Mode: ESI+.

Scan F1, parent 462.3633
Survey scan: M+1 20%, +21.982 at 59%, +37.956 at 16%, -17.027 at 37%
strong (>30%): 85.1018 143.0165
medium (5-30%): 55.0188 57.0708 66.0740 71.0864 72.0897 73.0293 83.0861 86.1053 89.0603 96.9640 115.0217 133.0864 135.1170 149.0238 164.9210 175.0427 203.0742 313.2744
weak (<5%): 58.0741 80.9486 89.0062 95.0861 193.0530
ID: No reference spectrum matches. No confident formula. By mass alone: 133.0864 C6H13O3+, 89.0603 C4H9O2+, 85.1018 C6H13+, 83.0861 C6H11+, 73.0293 C3H5O2+, 71.0864 C5H11+. Retention 491 s. CE 27.5.

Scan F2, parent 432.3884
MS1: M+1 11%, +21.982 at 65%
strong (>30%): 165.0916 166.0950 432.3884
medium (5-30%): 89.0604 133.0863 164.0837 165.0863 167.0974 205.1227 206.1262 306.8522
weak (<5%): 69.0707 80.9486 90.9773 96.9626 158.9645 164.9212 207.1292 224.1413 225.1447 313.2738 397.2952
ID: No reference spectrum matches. No confident formula. By mass alone: 133.0863 C6H13O3+, 89.0604 C4H9O2+. Possible markers: 133.0863 (polyethylene glycol unit), 89.0604 (polyethylene glycol unit). Retention 570 s. CE 27.5.

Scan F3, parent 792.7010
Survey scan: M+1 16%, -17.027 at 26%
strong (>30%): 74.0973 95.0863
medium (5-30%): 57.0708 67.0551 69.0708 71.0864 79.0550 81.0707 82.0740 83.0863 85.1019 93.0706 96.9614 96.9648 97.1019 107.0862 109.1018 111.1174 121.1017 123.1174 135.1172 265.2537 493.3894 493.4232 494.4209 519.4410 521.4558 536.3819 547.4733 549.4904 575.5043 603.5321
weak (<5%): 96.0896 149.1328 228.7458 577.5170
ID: Best ion formula, uncertain: C49H92NO6+. What was isolated is the M+2 isotope of that ion. Retention 982 s. CE 27.5.

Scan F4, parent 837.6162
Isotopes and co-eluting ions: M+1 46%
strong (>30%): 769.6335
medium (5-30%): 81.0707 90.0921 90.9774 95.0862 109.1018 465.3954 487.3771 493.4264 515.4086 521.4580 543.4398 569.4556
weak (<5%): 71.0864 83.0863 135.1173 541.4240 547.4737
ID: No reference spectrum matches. No confident formula. By mass alone: 109.1018 C8H13+, 95.0862 C7H11+, 90.0921 C4H12NO+, 81.0707 C6H9+. Retention 1036 s. CE 27.5.

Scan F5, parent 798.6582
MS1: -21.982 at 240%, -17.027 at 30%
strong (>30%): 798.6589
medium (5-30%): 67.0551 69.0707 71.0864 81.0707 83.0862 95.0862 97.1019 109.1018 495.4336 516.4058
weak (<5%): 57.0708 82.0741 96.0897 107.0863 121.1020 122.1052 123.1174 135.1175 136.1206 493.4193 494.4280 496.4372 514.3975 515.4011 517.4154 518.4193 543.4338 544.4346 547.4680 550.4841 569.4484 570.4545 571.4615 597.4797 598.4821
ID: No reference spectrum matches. No confident formula. By mass alone: 109.1018 C8H13+, 107.0863 C8H11+, 97.1019 C7H13+, 95.0862 C7H11+, 83.0862 C6H11+, 81.0707 C6H9+, 71.0864 C5H11+, 69.0707 C5H9+, 67.0551 C5H7+. Retention 1047 s. CE 27.5.

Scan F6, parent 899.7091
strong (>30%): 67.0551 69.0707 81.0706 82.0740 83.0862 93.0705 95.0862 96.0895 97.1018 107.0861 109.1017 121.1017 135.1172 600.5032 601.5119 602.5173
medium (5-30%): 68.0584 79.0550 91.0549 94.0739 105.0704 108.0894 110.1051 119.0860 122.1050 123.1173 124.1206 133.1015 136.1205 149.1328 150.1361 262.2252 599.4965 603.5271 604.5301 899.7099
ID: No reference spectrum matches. No confident formula. By mass alone: 133.1015 C10H13+, 119.0860 C9H11+, 109.1017 C8H13+, 107.0861 C8H11+, 105.0704 C8H9+, 97.1018 C7H13+, 95.0862 C7H11+, 93.0705 C7H9+, 91.0549 C7H7+, 83.0862 C6H11+, 81.0706 C6H9+, 79.0550 C6H7+, 69.0707 C5H9+, 67.0551 C5H7+. Possible markers: 91.0549 (benzyl or tropylium). The spectrum may be mixed. Retention 1130 s. CE 27.5.

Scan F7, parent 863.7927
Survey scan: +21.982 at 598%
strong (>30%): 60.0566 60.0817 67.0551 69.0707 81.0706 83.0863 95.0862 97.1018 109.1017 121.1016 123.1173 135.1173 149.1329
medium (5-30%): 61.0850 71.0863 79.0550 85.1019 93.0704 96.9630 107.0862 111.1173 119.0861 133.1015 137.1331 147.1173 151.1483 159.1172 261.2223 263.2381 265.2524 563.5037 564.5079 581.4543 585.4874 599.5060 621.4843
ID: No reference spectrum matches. No confident formula. By mass alone: 159.1172 C12H15+, 147.1173 C11H15+, 133.1015 C10H13+, 119.0861 C9H11+, 111.1173 C8H15+, 109.1017 C8H13+, 107.0862 C8H11+, 97.1018 C7H13+, 95.0862 C7H11+, 93.0704 C7H9+, 85.1019 C6H13+, 83.0863 C6H11+, 81.0706 C6H9+, 79.0550 C6H7+, 71.0863 C5H11+, 69.0707 C5H9+, 67.0551 C5H7+. Retention 1170 s. CE 27.5.

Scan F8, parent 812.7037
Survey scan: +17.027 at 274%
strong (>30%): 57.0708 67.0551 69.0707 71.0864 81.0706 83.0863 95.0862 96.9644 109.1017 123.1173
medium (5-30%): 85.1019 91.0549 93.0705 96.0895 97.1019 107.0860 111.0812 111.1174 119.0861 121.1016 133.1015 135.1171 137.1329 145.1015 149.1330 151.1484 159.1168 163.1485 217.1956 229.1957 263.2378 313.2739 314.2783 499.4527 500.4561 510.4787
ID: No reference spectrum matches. No confident formula. By mass alone: 163.1485 C12H19+, 145.1015 C11H13+, 133.1015 C10H13+, 119.0861 C9H11+, 111.1174 C8H15+, 111.0812 C7H11O+, 109.1017 C8H13+, 107.0860 C8H11+, 97.1019 C7H13+, 95.0862 C7H11+, 93.0705 C7H9+, 91.0549 C7H7+, 85.1019 C6H13+, 83.0863 C6H11+, 81.0706 C6H9+, 71.0864 C5H11+, 69.0707 C5H9+, 67.0551 C5H7+. Retention 1172 s. CE 27.5.

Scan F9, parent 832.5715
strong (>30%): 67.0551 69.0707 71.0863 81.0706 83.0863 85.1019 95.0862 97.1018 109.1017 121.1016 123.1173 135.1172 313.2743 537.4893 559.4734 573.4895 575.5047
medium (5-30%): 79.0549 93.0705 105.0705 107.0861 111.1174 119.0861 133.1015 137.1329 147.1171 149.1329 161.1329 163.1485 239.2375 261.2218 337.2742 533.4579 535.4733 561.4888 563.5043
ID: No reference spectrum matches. No confident formula. By mass alone: 163.1485 C12H19+, 161.1329 C12H17+, 147.1171 C11H15+, 133.1015 C10H13+, 119.0861 C9H11+, 111.1174 C8H15+, 109.1017 C8H13+, 107.0861 C8H11+, 105.0705 C8H9+, 97.1018 C7H13+, 95.0862 C7H11+, 93.0705 C7H9+, 85.1019 C6H13+, 83.0863 C6H11+, 81.0706 C6H9+, 79.0549 C6H7+, 71.0863 C5H11+, 69.0707 C5H9+, 67.0551 C5H7+. The spectrum may be mixed. Retention 1175 s. CE 27.5.

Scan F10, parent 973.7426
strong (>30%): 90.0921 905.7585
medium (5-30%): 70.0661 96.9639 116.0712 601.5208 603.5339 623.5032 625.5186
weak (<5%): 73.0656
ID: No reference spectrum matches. No confident formula. By mass alone: 116.0712 C5H10NO2+, 90.0921 C4H12NO+. Retention 1224 s. CE 27.5.

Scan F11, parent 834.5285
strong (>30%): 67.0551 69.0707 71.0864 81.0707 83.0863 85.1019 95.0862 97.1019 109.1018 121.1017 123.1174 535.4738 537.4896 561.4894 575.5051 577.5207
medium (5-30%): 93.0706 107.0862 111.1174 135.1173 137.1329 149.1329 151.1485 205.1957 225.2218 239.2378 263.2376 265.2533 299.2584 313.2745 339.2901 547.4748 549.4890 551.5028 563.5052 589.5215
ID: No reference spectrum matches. No confident formula. By mass alone: 151.1485 C11H19+, 111.1174 C8H15+, 109.1018 C8H13+, 107.0862 C8H11+, 97.1019 C7H13+, 95.0862 C7H11+, 93.0706 C7H9+, 85.1019 C6H13+, 83.0863 C6H11+, 81.0707 C6H9+, 71.0864 C5H11+, 69.0707 C5H9+, 67.0551 C5H7+. The spectrum may be mixed. Retention 1233 s. CE 27.5.

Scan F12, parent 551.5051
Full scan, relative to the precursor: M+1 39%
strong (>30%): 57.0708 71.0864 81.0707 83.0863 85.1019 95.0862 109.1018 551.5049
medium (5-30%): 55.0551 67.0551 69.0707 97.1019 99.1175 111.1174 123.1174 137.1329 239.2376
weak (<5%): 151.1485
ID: Best ion formula, uncertain: C35H67O4+. Retention 1264 s. CE 27.5.
Fragment ions: m/z 55.0551 C4H7+; m/z 57.0708 C4H9+; m/z 67.0551 C5H7+; m/z 69.0707 C5H9+; m/z 71.0864 C5H11+; m/z 81.0707 C6H9+; m/z 83.0863 C6H11+; m/z 85.1019 C6H13+; m/z 95.0862 C7H11+; m/z 97.1019 C7H13+; m/z 99.1175 C7H15+; m/z 109.1018 C8H13+; m/z 111.1174 C8H15+; m/z 151.1485 C11H19+; m/z 239.2376 C16H31O+; m/z 551.5049 C35H67O4+ precursor

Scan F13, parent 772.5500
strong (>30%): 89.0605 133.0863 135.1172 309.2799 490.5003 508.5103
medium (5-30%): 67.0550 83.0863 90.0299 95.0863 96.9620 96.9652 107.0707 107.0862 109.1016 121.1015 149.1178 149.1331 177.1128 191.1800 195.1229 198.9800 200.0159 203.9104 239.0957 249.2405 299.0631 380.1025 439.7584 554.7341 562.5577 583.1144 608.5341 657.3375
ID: Tentatively the lipid PS 36:1 (C42H80NO10P, [M+H-H2O]+). Retention 1285 s. CE 27.5.
Fragment ions: m/z 67.0550 C5H7+; m/z 83.0863 C6H11+; m/z 95.0863 C7H11+; m/z 107.0707 C4H11O3+; m/z 107.0862 C8H11+; m/z 109.1016 C8H13+; m/z 191.1800 C14H23+; m/z 195.1229 C8H19O5+; m/z 198.9800 C7H4O5P+; m/z 239.0957 C15H13NO2+•; m/z 309.2799 C20H37O2+; m/z 490.5003 C33H64NO+; m/z 508.5103 C33H66NO2+; m/z 562.5577 C37H72NO2+

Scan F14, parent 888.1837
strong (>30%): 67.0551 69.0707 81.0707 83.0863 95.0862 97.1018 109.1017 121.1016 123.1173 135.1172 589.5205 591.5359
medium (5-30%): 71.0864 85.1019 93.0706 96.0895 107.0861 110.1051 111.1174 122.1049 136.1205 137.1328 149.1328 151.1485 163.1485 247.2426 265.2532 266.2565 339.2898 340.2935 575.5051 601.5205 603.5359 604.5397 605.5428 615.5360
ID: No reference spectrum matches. No confident formula. By mass alone: 163.1485 C12H19+, 151.1485 C11H19+, 111.1174 C8H15+, 109.1017 C8H13+, 107.0861 C8H11+, 97.1018 C7H13+, 95.0862 C7H11+, 93.0706 C7H9+, 85.1019 C6H13+, 83.0863 C6H11+, 81.0707 C6H9+, 71.0864 C5H11+, 69.0707 C5H9+, 67.0551 C5H7+. The spectrum may be mixed. Retention 1287 s. CE 27.5.

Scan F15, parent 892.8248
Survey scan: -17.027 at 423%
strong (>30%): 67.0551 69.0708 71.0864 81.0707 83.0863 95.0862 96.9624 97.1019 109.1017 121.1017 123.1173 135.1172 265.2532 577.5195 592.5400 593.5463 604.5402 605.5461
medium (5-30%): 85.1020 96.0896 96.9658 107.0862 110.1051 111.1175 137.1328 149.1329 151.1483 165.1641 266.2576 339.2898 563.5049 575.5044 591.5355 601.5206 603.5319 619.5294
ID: Best ion formula, uncertain: C56H108NO6+. Retention 1294 s. CE 27.5.

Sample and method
Species: Homo sapiens
Mass spectrometer: Thermo Q Exactive Orbitrap
Preparation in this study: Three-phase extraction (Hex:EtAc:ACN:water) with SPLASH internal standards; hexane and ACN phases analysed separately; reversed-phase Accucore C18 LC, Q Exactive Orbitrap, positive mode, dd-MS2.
Clinical group: healthy
Material: adipose tissue
Extract: hexane phase (neutral lipids)
Sample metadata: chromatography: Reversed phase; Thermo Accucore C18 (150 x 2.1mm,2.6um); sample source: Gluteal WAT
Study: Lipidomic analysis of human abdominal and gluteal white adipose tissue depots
